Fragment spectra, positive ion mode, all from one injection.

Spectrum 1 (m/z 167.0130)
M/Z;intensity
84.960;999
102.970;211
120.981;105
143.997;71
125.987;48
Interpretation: Likely inorganic or metal-containing ion.

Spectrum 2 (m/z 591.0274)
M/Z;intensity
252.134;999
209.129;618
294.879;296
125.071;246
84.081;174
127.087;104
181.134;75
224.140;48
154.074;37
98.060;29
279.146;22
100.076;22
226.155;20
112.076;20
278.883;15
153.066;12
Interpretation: Low-mass fragments fit 127.087 C6H11N2O+, 125.071 C6H9N2O+, 84.081 C5H10N+. Possible markers: 84.081 (lysine or pipecolate immonium).

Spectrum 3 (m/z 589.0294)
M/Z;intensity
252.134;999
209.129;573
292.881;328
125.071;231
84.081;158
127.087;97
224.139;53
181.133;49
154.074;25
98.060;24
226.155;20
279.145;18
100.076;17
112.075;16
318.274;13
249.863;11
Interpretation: Low-mass fragments fit 127.087 C6H11N2O+, 125.071 C6H9N2O+, 84.081 C5H10N+. Possible markers: 84.081 (lysine or pipecolate immonium).

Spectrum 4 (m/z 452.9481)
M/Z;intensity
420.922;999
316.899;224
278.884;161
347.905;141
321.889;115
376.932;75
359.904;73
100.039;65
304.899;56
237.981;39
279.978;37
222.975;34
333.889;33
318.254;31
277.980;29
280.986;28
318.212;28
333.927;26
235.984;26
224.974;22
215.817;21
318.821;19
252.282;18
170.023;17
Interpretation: Likely inorganic or metal-containing ion.

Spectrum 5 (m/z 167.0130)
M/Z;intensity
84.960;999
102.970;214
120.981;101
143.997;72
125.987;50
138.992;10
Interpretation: Likely inorganic or metal-containing ion.

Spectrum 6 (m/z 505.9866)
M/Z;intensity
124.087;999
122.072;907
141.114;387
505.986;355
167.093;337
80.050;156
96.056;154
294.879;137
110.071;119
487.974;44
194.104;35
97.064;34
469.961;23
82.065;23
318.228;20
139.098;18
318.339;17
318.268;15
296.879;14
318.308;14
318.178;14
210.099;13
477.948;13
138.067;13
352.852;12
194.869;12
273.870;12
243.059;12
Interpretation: Low-mass fragments fit 167.093 C7H11N4O+, 141.114 C6H13N4+, 124.087 C6H10N3+, 122.072 C6H8N3+, 110.071 C5H8N3+, 96.056 C4H6N3+, 80.050 C5H6N+.

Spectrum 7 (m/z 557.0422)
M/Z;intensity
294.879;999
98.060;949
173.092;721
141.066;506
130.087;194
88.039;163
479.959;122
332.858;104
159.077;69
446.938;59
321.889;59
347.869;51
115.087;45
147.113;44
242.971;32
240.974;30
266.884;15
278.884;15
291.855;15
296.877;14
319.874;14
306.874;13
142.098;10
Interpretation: Low-mass fragments fit 173.092 C7H13N2O3+, 159.077 C6H11N2O3+, 141.066 C6H9N2O2+, 130.087 C6H12NO2+, 98.060 C5H8NO+, 88.039 C3H6NO2+.

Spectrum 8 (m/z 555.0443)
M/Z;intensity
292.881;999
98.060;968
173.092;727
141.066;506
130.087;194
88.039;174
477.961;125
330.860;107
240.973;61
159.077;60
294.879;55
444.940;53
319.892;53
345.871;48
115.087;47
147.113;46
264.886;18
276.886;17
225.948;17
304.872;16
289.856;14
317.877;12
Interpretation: Low-mass fragments fit 173.092 C7H13N2O3+, 159.077 C6H11N2O3+, 141.066 C6H9N2O2+, 130.087 C6H12NO2+, 98.060 C5H8NO+, 88.039 C3H6NO2+.

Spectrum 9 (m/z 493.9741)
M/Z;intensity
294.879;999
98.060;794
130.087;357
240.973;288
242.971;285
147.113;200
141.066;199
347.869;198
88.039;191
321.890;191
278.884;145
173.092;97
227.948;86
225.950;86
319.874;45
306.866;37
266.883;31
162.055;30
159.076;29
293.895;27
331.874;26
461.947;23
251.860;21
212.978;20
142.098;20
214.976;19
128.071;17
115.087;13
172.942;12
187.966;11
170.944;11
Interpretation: Low-mass fragments fit 173.092 C7H13N2O3+, 147.113 C6H15N2O2+, 141.066 C6H9N2O2+, 130.087 C6H12NO2+, 98.060 C5H8NO+, 88.039 C3H6NO2+.

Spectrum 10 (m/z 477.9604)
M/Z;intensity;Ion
292.881;999;C8H7Br2O2+
98.060;345;C5H8NO+
330.860;259;C10H5Br2O3+
444.940;82;
115.087;63;C5H11N2O+
240.973;61;
289.857;50;C6H2Br2N3O+
477.961;36;precursor
264.886;25;
225.946;24;
304.881;23;
319.892;20;
317.876;19;
401.934;18;
238.957;16;
345.870;15;
249.862;14;
185.967;13;
Interpretation: C15H18Br2N3O5+; most likely C15H17Br2N3O5 as [M+H]+. No structure assigned.

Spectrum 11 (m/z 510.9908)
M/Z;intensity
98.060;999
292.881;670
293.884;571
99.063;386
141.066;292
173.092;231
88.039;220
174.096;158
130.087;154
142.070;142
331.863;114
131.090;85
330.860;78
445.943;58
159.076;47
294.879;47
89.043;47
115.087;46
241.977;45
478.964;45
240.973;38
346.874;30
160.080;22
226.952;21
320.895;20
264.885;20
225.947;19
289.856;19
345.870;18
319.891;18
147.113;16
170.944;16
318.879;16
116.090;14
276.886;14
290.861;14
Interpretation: Low-mass fragments fit 173.092 C7H13N2O3+, 141.066 C6H9N2O2+, 130.087 C6H12NO2+, 98.060 C5H8NO+, 88.039 C3H6NO2+.

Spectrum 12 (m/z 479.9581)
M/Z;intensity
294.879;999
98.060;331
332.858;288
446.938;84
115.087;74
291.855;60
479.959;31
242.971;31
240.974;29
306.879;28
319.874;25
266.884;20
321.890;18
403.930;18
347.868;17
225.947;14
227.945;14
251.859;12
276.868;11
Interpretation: Likely inorganic or metal-containing ion.

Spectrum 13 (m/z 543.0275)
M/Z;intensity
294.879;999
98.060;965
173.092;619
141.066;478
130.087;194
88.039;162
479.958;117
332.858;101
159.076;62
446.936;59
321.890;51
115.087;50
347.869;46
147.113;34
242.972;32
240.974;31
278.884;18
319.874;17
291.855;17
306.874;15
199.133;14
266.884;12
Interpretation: Low-mass fragments fit 173.092 C7H13N2O3+, 159.076 C6H11N2O3+, 141.066 C6H9N2O2+, 130.087 C6H12NO2+, 98.060 C5H8NO+, 88.039 C3H6NO2+.

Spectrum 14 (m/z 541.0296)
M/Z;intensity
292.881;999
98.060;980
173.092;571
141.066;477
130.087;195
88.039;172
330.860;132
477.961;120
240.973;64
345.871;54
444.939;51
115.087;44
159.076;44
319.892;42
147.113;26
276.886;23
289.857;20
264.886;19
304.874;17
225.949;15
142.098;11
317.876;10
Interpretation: Low-mass fragments fit 173.092 C7H13N2O3+, 141.066 C6H9N2O2+, 130.087 C6H12NO2+, 98.060 C5H8NO+, 88.039 C3H6NO2+.

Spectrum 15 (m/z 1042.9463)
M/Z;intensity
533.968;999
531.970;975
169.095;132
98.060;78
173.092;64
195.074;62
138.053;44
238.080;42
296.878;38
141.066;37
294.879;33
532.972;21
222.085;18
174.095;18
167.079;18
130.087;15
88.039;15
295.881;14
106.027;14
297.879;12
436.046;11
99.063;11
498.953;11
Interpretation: Low-mass fragments fit 173.092 C7H13N2O3+, 98.060 C5H8NO+.

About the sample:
Instrument: Q Exactive
Preparation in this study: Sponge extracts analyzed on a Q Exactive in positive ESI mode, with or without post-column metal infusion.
Sample: method: positive mode, V/Ca/Mg infusion; material: sponge extract
Dataset: 06102022 QE pos-mode
Accession: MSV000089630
